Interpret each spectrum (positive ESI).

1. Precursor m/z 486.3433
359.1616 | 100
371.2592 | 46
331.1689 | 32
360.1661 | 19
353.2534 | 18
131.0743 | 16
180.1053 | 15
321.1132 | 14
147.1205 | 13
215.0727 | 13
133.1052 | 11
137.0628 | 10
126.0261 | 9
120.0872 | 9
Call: Unassigned. Elutes at 4.7 min.

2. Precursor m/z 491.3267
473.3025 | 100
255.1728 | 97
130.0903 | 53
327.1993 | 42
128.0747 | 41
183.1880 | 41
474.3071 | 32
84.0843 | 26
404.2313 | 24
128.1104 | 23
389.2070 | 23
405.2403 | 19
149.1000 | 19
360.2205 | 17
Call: Unknown. Elutes at 5.1 min.

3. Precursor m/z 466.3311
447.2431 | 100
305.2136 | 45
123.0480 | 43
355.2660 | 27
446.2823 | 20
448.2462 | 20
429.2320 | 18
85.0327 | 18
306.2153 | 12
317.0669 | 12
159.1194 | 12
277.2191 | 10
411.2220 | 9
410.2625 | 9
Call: Not annotated. Elutes at 5.2 min.

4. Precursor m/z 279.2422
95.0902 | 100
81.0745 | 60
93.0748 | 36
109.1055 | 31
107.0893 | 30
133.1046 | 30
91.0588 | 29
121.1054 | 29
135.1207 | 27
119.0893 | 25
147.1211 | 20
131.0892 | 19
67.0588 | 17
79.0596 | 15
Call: No confident match or formula. Elutes at 5.8 min.

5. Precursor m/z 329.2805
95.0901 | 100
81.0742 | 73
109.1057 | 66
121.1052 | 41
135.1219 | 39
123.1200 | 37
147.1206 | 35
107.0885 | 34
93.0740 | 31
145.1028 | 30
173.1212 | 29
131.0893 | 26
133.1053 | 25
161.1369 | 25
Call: No annotation. Elutes at 6.7 min.

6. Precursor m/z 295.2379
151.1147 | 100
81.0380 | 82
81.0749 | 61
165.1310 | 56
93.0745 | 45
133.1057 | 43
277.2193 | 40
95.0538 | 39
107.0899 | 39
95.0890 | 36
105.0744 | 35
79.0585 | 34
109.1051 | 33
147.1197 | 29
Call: Unknown. Elutes at 6.9 min.

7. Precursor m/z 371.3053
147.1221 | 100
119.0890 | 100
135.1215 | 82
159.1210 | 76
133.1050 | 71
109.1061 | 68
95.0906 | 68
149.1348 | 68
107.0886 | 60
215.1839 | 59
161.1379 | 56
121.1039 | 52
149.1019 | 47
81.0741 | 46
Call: Unassigned. Elutes at 7.1 min.

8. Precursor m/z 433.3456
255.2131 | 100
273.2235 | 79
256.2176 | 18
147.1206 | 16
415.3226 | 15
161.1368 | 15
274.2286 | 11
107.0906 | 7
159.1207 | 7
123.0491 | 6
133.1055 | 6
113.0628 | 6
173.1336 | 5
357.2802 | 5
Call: Tentative formulas, best first: C26H45N2O3+, score 0.17. Elutes at 7.2 min.

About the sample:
Source: Mus musculus
Mass spectrometer: impact
This injection: method: LC-MS C18 positive ESI, maXis Impact; health: healthy; infection phase: post; treatment: uninfected control; time: day 64 post-infection; latitude and longitude as deposited: 32.84 N, 117.26 W; material: feces; extract: 50% methanol
